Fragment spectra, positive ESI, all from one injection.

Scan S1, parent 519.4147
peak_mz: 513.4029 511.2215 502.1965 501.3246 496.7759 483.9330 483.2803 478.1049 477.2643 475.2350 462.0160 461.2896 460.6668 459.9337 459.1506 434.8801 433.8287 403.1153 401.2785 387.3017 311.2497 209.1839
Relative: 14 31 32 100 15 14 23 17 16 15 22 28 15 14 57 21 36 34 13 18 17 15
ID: Ion formula probably C31H55N2O4+. A better scan would help confirm this. Much of the strong signal is not assigned to this ion. Elutes at 16.4 min.

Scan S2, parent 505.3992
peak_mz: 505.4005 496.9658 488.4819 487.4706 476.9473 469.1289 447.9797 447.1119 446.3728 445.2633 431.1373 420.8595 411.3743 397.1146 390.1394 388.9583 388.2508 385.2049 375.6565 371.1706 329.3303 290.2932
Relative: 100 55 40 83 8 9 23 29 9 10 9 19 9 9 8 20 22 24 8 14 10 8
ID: Ion formula probably C30H53N2O4+. A better scan would help confirm this. Much of the strong signal is not assigned to this ion. Elutes at 17.3 min.

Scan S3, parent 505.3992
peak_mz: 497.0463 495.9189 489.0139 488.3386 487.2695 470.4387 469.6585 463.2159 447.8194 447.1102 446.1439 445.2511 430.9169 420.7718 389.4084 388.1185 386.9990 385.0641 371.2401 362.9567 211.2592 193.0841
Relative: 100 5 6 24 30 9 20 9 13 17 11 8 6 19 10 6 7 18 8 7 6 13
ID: Ion formula probably C30H53N2O4+. A better scan would help confirm this. Much of the strong signal is not assigned to this ion. Elutes at 16.9 min.

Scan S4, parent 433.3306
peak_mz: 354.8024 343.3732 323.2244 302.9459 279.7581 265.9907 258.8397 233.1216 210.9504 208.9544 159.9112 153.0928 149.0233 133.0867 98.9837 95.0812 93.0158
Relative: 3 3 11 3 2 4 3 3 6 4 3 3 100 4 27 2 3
assignment: - - [C19H31O4+] - - - - - - - - - [C8H5O3+] - - - -
ID: Ion formula probably C27H45O4+. Elutes at 17.3 min.
Ranked candidates for C27H44O4 [M+H]+: 2-O-decyl 1-O-nonyl benzene-1,2-dicarboxylate, CCCCCCCCCCOC(=O)c1ccccc1C(=O)OCCCCCCCCC 0.16 | something else 0.84

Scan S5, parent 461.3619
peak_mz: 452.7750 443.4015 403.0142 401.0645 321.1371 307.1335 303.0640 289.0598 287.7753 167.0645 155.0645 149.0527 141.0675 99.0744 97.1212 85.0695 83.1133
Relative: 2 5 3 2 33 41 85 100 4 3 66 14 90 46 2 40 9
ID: Ion formula probably C29H49O4+. A better scan would help confirm this. Much of the strong signal is not assigned to this ion. Elutes at 18.0 min.

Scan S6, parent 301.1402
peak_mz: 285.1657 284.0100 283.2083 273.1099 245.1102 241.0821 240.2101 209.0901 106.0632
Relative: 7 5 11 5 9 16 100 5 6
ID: Ion formula C16H22NaO4+; adduct and structure open. This ion alone may not settle the call. Elutes at 16.5 min.

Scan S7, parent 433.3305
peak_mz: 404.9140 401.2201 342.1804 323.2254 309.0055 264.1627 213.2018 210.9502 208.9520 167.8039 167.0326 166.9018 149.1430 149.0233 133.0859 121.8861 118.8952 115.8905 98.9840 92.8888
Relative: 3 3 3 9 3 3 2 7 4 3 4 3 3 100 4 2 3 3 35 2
assignment: - - - - - - - - - - - - - [C8H5O3+] - - - - - -
ID: Ion formula probably C27H45O4+. Elutes at 17.7 min.
Ranked candidates for C27H44O4 [M+H]+: 2-O-decyl 1-O-nonyl benzene-1,2-dicarboxylate, CCCCCCCCCCOC(=O)c1ccccc1C(=O)OCCCCCCCCC 0.16 | something else 0.84

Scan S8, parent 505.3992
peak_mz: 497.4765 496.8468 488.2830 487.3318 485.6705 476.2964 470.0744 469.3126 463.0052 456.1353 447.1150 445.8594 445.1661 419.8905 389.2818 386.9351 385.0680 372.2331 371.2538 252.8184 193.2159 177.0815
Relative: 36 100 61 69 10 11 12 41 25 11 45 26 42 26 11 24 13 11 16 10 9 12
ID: Ion formula probably C30H53N2O4+. A better scan would help confirm this. Much of the strong signal is not assigned to this ion. Elutes at 18.0 min.

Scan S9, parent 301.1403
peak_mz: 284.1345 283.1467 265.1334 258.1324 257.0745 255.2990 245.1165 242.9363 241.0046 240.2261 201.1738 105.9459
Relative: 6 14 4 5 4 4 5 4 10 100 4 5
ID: Ion formula C16H22NaO4+; adduct and structure open. This ion alone may not settle the call. Elutes at 17.2 min.

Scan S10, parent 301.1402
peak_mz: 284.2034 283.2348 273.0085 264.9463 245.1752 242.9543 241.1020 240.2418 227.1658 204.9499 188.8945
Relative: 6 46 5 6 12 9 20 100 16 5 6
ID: Ion formula probably C16H22NaO4+. A better scan would help confirm this. Elutes at 17.4 min.

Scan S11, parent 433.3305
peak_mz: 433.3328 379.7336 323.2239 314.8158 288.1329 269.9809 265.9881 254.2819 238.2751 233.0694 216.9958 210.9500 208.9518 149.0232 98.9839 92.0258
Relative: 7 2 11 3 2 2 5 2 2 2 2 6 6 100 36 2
assignment: [C27H45O4+ precursor] - [C19H31O4+] - - - - - - - - - - [C8H5O3+] - -
ID: Ion formula probably C27H45O4+. Elutes at 17.5 min.
Ranked candidates for C27H44O4 [M+H]+: 2-O-decyl 1-O-nonyl benzene-1,2-dicarboxylate, CCCCCCCCCCOC(=O)c1ccccc1C(=O)OCCCCCCCCC 0.16 | something else 0.84

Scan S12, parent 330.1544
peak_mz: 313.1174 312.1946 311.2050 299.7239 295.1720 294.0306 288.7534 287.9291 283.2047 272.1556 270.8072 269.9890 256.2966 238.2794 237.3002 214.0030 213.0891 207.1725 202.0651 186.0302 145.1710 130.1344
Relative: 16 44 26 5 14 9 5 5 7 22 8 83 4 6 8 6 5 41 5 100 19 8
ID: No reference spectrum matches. No formula scored well. By mass alone: 130.1344 C6H16N3+. Elutes at 16.5 min.

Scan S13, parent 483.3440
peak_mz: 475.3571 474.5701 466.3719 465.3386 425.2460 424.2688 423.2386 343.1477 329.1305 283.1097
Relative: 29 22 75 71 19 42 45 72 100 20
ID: Ion formula C29H48NaO4+; adduct and structure open. This ion alone may not settle the call. Elutes at 16.6 min.

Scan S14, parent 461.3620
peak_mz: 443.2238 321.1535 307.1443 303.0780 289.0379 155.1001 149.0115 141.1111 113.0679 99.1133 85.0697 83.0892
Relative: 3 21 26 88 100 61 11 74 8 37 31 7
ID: Ion formula probably C29H49O4+. A better scan would help confirm this. Much of the strong signal is not assigned to this ion. Elutes at 16.9 min.

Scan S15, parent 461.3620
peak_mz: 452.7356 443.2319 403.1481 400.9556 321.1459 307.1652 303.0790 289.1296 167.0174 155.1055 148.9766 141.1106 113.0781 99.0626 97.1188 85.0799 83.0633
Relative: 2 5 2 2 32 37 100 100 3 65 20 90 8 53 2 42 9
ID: Ion formula C29H49O4+; adduct and structure open. A better scan would help confirm this. Much of the strong signal is not assigned to this ion. Elutes at 17.7 min.

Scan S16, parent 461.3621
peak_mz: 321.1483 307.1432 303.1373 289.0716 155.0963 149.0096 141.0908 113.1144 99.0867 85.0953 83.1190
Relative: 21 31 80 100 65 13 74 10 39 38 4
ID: Ion formula C29H49O4+; adduct and structure open. A better scan would help confirm this. Much of the strong signal is not assigned to this ion. Elutes at 16.7 min.

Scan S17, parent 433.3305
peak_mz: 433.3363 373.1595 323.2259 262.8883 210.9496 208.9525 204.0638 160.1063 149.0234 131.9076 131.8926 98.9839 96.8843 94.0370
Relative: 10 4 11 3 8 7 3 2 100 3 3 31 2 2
assignment: [C27H45O4+ precursor] - - - - - - - [C8H5O3+] - - - - -
ID: Ion formula probably C27H45O4+. Elutes at 18.1 min.
Ranked candidates for C27H44O4 [M+H]+: 2-O-decyl 1-O-nonyl benzene-1,2-dicarboxylate, CCCCCCCCCCOC(=O)c1ccccc1C(=O)OCCCCCCCCC 0.16 | something else 0.84

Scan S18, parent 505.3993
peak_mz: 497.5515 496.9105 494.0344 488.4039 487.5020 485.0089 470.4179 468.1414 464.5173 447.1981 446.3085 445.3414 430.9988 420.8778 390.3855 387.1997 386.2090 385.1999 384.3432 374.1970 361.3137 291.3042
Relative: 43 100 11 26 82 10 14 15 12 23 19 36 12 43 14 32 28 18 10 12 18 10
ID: Ion formula probably C30H53N2O4+. A better scan would help confirm this. Much of the strong signal is not assigned to this ion. Elutes at 16.7 min.

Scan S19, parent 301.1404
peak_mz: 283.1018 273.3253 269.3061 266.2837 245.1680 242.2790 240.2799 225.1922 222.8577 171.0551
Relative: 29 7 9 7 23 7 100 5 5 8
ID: Ion formula probably C16H22NaO4+. A better scan would help confirm this. Elutes at 17.6 min.

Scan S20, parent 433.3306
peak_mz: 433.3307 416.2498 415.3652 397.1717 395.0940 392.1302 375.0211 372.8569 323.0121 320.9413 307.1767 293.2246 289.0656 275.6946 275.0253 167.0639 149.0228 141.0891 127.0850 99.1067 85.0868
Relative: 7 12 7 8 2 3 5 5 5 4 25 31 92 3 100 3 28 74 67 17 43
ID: Ion formula probably C27H45O4+. A better scan would help confirm this. Much of the strong signal is not assigned to this ion. Elutes at 17.3 min.

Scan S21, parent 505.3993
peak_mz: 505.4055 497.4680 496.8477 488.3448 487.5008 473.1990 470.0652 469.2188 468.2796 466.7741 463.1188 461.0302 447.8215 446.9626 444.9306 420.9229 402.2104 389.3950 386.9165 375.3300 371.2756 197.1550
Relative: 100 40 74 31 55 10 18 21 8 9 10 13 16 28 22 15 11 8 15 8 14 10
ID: Ion formula probably C30H53N2O4+. A better scan would help confirm this. Much of the strong signal is not assigned to this ion. Elutes at 17.6 min.

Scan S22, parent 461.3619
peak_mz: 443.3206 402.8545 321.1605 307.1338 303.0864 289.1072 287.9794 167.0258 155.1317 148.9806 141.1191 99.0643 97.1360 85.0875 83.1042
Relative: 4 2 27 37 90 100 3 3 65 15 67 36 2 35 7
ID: Ion formula C29H49O4+; adduct and structure open. A better scan would help confirm this. Much of the strong signal is not assigned to this ion. Elutes at 17.3 min.

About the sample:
Instrument: LTQ Velos ETD
Run type: blank
Method: LC-MS/MS lipidomics, positive mode
Title: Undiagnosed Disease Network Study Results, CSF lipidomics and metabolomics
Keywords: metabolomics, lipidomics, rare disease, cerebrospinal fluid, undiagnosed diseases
